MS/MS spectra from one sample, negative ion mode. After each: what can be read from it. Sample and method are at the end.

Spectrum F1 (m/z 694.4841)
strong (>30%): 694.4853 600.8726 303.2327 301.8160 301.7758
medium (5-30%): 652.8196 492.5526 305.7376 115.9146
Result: Best ion formula, uncertain: C39H69NO7P-. This scan alone may not settle the call. Some main peaks are unassigned, so the spectrum may be mixed. Retention 5.1 min. Collision energy 40.

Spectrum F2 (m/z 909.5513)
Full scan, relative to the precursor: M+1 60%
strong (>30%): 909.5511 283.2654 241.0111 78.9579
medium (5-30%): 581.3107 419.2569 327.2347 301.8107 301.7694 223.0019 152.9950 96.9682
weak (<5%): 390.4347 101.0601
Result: The ion is C49H82O13P-. This scan alone may not settle the call. Retention 4.7 min. Collision energy 40.

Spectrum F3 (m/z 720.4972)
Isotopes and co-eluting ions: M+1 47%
strong (>30%): 303.2329 [C20H31O2-]
medium (5-30%): 720.4979 [C41H71NO7P- (precursor)] 434.2664 [C21H41NO6P-] 277.2169 [C18H29O2-] 259.2428 [C19H31-] 140.0107 78.9579
weak (<5%): 416.2569 [C21H39NO5P-] 196.0376 59.0125
Result: Tentatively the lipid PE O-36:6 (C41H72NO7P, [M-H]-). Retention 5.1 min. Collision energy 40.

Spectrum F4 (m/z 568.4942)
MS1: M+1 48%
strong (>30%): 508.4743 [C32H62NO3-] 252.2330 [C16H30NO-] 59.0125
medium (5-30%): 525.1133 301.8083 301.7761 237.2211 161.8438 148.1811
Result: Best ion formula, uncertain: C34H66NO5-. Likely class: Sphingolipids. Retention 5.2 min. Collision energy 40.

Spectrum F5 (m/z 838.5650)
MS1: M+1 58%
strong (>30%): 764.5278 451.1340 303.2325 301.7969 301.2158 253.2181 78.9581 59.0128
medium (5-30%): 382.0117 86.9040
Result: Ion C46H81NO10P-, likely [M+CH3COO]- of C44H78NO8P; structure open. Retention 4.8 min. Collision energy 40.

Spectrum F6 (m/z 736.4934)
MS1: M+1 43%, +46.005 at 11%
strong (>30%): 736.4940 [C41H71NO8P- (precursor)] 301.7838 301.2167 [C20H29O2-] 255.2331 [C16H31O2-]
medium (5-30%): 567.9584 452.2807 314.7179 303.2333 [C20H31O2-] 276.8356 253.2175 [C16H29O2-] 189.7826 133.0852 78.9579 59.0126
Result: Ion C41H71NO8P-, likely [M-H]- of C41H72NO8P; structure open. Likely class: Glycerophospholipids. This scan alone may not settle the call. Retention 5.0 min. Collision energy 40.

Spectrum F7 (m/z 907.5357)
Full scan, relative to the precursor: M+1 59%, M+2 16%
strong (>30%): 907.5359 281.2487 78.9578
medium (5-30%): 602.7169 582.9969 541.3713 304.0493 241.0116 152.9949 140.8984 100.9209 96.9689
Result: The ion is C49H80O13P-. Retention 4.3 min. Collision energy 40.

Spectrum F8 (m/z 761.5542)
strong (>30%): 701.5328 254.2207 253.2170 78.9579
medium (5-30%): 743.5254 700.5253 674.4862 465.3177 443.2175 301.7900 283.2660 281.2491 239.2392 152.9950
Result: Best ion formula, uncertain: C41H79NO9P-. The selected precursor is its M+1 isotope peak. Retention 5.6 min. Collision energy 40.

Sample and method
Sample origin: Homo sapiens; Rickettsia parkeri
MS platform: Thermo Q Exactive HF hybrid Orbitrap
Preparation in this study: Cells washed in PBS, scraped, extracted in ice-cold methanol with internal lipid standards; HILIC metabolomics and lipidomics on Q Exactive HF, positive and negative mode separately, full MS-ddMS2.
Run details: strain: A549; time: 4 days; treatment: Rickettsia parkeri infection; material: A549 cells
Title: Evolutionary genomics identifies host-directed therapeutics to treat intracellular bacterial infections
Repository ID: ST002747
